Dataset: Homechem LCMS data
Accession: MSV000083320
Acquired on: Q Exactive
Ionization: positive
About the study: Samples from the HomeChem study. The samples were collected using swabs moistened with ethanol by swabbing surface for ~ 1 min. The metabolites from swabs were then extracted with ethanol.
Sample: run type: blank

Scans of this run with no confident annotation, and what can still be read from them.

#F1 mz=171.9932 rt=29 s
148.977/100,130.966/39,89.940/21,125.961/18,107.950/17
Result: Likely inorganic or metal-containing ion.

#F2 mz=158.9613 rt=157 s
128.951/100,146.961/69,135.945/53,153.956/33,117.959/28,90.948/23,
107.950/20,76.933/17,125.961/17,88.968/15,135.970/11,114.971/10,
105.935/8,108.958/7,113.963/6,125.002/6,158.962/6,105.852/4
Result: Likely inorganic or metal-containing ion.

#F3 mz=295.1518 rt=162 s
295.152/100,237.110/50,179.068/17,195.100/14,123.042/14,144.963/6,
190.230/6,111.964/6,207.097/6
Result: Likely formula C14H24O5 ([M+Na]+, ion C14H24NaO5+).
Chance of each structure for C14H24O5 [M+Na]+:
CC(CC1COC(C)(C)O1)C1OC(C)(C)OC1C=O (0.10)
CC=CC1OC(C)(C)OC1C(O)C1COC(C)(C)O1 (0.05)
not listed (0.85)
Fragment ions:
295.152: C14H24NaO5+ (precursor)
237.110: C11H18NaO4+ (C3H6O lost)
195.100: C9H16NaO3+
179.068: C8H12NaO3+
123.042: C5H8NaO2+

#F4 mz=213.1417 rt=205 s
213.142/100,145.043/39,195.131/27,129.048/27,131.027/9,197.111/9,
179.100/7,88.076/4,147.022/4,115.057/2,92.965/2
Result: Mass differences fit H2O to 195.131.

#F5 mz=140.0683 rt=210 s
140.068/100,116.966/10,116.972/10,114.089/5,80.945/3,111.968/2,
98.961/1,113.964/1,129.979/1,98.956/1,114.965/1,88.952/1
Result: Likely inorganic or metal-containing ion.

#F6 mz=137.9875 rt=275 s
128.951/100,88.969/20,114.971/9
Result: Likely inorganic or metal-containing ion.

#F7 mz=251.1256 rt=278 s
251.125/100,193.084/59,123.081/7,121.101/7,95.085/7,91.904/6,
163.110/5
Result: Likely formula C12H20O4 ([M+Na]+, ion C12H20NaO4+).
Fragment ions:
251.125: C12H20NaO4+ (precursor)
193.084: C9H14NaO3+ (C3H6O lost)
163.110: C9H16NaO+ (C3H4O3 lost)
123.081: C8H11O+
121.101: C9H13+
95.085: C7H11+

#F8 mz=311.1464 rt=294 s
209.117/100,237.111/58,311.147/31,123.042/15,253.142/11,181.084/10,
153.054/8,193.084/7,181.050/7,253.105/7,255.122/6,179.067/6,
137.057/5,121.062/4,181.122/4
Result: Tentative composition C14H24NaO6+.
Fragment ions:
311.147: C14H24NaO6+ (precursor)
253.142: C12H22NaO4+ (C2H2O2 lost)
253.105: C11H18NaO5+ (C3H6O lost)
237.111: C13H17O4+ (CH7NaO2 lost)
209.117: C12H17O3+
193.084: C9H14NaO3+
181.122: C11H17O2+
181.084: C8H14NaO3+
179.067: C8H12NaO3+
153.054: C8H9O3+
137.057: C6H10NaO2+
123.042: C5H8NaO2+
121.062: C6H10NaO+

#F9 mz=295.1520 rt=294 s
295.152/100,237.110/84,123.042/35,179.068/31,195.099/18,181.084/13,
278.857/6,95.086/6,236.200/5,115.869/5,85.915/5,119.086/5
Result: Likely formula C14H24O5 ([M+Na]+, ion C14H24NaO5+).
Chance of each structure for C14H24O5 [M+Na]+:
CC(CC1COC(C)(C)O1)C1OC(C)(C)OC1C=O (0.10)
CC=CC1OC(C)(C)OC1C(O)C1COC(C)(C)O1 (0.05)
not listed (0.85)
Fragment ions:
295.152: C14H24NaO5+ (precursor)
237.110: C11H18NaO4+ (C3H6O lost)
195.099: C9H16NaO3+
181.084: C8H14NaO3+
179.068: C8H12NaO3+
123.042: C5H8NaO2+
119.086: C9H11+
95.086: C7H11+

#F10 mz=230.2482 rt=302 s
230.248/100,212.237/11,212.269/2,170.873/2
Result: Likely formula C14H31NO ([M+H]+, ion C14H32NO+).
Chance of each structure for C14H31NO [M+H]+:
14-aminotetradecan-1-ol, NCCCCCCCCCCCCCCO (0.28)
12-(dimethylamino)dodecan-6-ol, CCCCCC(O)CCCCCCN(C)C (0.11)
not listed (0.61)
Fragment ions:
230.248: C14H32NO+ (precursor)
212.237: C14H30N+ (H2O lost)

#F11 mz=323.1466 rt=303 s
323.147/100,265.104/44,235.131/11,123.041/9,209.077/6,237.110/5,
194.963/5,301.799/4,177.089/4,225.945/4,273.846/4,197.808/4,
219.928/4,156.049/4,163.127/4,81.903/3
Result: Tentative composition C15H24NaO6+. This spectrum alone may not be enough to confirm it.
Fragment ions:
323.147: C15H24NaO6+ (precursor)
265.104: C12H18NaO5+ (C3H6O lost)
237.110: C11H18NaO4+ (C4H6O2 lost)
235.131: C12H20NaO3+ (C3H4O3 lost)
177.089: C9H14NaO2+
123.041: C5H8NaO2+

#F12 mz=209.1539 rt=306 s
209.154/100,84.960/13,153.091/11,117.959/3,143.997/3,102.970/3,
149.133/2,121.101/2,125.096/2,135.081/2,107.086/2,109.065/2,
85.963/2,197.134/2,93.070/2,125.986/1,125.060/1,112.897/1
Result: Ion formula C13H21O2+; adduct and structure open. This scan alone may not settle the call.

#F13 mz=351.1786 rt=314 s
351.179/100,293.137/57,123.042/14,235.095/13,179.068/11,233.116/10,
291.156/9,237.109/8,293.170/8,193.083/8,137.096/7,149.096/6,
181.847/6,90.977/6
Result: Likely formula C17H28O6 ([M+Na]+, ion C17H28NaO6+).
Fragment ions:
351.179: C17H28NaO6+ (precursor)
291.156: C15H24NaO4+ (C2H4O2 lost)
237.109: C11H18NaO4+
235.095: C11H16NaO4+
193.083: C9H14NaO3+
179.068: C8H12NaO3+
149.096: C10H13O+
137.096: C9H13O+
123.042: C5H8NaO2+

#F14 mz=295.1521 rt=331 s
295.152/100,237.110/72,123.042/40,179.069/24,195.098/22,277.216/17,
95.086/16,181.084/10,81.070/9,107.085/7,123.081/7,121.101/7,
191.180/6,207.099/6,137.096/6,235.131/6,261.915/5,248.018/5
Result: Likely formula C14H24O5 ([M+Na]+, ion C14H24NaO5+).
Fragment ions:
295.152: C14H24NaO5+ (precursor)
237.110: C11H18NaO4+ (C3H6O lost)
235.131: C12H20NaO3+ (C2H4O2 lost)
207.099: C10H16NaO3+ (C4H8O2 lost)
195.098: C9H16NaO3+
181.084: C8H14NaO3+
179.069: C8H12NaO3+
137.096: C9H13O+
123.081: C8H11O+
123.042: C5H8NaO2+
121.101: C9H13+
107.085: C8H11+
95.086: C7H11+
81.070: C6H9+

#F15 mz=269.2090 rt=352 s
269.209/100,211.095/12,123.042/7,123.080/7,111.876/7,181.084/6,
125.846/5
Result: Ion formula C14H30NaO3+; adduct and structure open. This ion alone may not settle the call.

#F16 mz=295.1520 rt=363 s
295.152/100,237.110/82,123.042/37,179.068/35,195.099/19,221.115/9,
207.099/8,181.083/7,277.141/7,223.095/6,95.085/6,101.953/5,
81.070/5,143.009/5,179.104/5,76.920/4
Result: Likely formula C14H24O5 ([M+Na]+, ion C14H24NaO5+).
Fragment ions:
295.152: C14H24NaO5+ (precursor)
277.141: C14H22NaO4+ (H2O lost)
237.110: C11H18NaO4+ (C3H6O lost)
223.095: C10H16NaO4+ (C4H8O lost)
221.115: C11H18NaO3+ (C3H6O2 lost)
207.099: C10H16NaO3+ (C4H8O2 lost)
195.099: C9H16NaO3+
181.083: C8H14NaO3+
179.104: C9H16NaO2+
179.068: C8H12NaO3+
123.042: C5H8NaO2+
95.085: C7H11+
81.070: C6H9+

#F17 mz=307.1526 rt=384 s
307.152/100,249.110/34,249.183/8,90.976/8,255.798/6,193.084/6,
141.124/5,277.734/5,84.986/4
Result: Tentative composition C15H24NaO5+. This spectrum alone may not be enough to confirm it.
Fragment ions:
307.152: C15H24NaO5+ (precursor)
249.110: C12H18NaO4+ (C3H6O lost)
193.084: C9H14NaO3+

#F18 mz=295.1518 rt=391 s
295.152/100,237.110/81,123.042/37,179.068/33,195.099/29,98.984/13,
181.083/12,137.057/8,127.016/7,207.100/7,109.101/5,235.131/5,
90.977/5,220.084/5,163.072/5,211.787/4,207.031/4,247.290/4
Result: Likely formula C14H24O5 ([M+Na]+, ion C14H24NaO5+).
Chance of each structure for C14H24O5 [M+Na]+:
CC(CC1COC(C)(C)O1)C1OC(C)(C)OC1C=O (0.10)
CC=CC1OC(C)(C)OC1C(O)C1COC(C)(C)O1 (0.05)
not listed (0.85)
Fragment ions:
295.152: C14H24NaO5+ (precursor)
237.110: C11H18NaO4+ (C3H6O lost)
235.131: C12H20NaO3+ (C2H4O2 lost)
207.100: C10H16NaO3+ (C4H8O2 lost)
195.099: C9H16NaO3+
181.083: C8H14NaO3+
179.068: C8H12NaO3+
163.072: C8H12NaO2+
137.057: C6H10NaO2+
123.042: C5H8NaO2+
109.101: C8H13+

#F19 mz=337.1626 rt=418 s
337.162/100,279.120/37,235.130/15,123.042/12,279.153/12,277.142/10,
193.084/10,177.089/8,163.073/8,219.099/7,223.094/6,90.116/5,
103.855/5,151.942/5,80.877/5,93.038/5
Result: Tentative composition C16H26NaO6+.
Fragment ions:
337.162: C16H26NaO6+ (precursor)
279.120: C13H20NaO5+ (C3H6O lost)
235.130: C12H20NaO3+
223.094: C10H16NaO4+
219.099: C11H16NaO3+
193.084: C9H14NaO3+
177.089: C9H14NaO2+
163.073: C8H12NaO2+
123.042: C5H8NaO2+

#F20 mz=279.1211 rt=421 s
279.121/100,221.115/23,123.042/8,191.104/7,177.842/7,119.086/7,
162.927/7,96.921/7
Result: Tentative composition C13H20NaO5+.
Fragment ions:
279.121: C13H20NaO5+ (precursor)
221.115: C11H18NaO3+ (C2H2O2 lost)
191.104: C10H16NaO2+ (C3H4O3 lost)
123.042: C5H8NaO2+
119.086: C9H11+

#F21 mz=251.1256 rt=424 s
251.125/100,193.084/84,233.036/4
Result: Tentative composition C12H20NaO4+.
Fragment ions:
251.125: C12H20NaO4+ (precursor)
193.084: C9H14NaO3+ (C3H6O lost)

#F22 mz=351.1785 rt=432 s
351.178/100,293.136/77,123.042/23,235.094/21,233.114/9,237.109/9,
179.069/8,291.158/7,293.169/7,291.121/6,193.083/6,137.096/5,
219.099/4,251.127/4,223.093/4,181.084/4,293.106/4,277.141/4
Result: Likely formula C17H28O6 ([M+Na]+, ion C17H28NaO6+).
Fragment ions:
351.178: C17H28NaO6+ (precursor)
293.136: C14H22NaO5+ (C3H6O lost)
291.121: C14H20NaO5+ (C3H8O lost)
277.141: C14H22NaO4+ (C3H6O2 lost)
237.109: C11H18NaO4+
235.094: C11H16NaO4+
233.114: C12H18NaO3+
223.093: C10H16NaO4+
219.099: C11H16NaO3+
193.083: C9H14NaO3+
181.084: C8H14NaO3+
179.069: C8H12NaO3+
137.096: C9H13O+
123.042: C5H8NaO2+

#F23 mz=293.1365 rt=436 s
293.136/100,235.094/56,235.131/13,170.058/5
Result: Tentative composition C14H22NaO5+.
Fragment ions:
293.136: C14H22NaO5+ (precursor)
235.131: C12H20NaO3+ (C2H2O2 lost)
235.094: C11H16NaO4+ (C3H6O lost)

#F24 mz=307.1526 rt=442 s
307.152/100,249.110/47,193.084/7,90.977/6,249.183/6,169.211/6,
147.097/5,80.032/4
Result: Ion formula C15H24NaO5+; adduct and structure open. This scan alone may not settle the call.
Fragment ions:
307.152: C15H24NaO5+ (precursor)
249.110: C12H18NaO4+ (C3H6O lost)
193.084: C9H14NaO3+

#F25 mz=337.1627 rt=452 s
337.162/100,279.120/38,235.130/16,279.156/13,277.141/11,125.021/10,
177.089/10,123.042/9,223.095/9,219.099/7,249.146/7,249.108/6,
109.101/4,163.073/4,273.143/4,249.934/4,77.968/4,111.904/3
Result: Likely formula C16H26O6 ([M+Na]+, ion C16H26NaO6+).
Fragment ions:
337.162: C16H26NaO6+ (precursor)
279.156: C14H24NaO4+ (C2H2O2 lost)
279.120: C13H20NaO5+ (C3H6O lost)
277.141: C14H22NaO4+ (C2H4O2 lost)
249.146: C13H22NaO3+ (C3H4O3 lost)
235.130: C12H20NaO3+
219.099: C11H16NaO3+
177.089: C9H14NaO2+
163.073: C8H12NaO2+
125.021: C4H6NaO3+
123.042: C5H8NaO2+
109.101: C8H13+
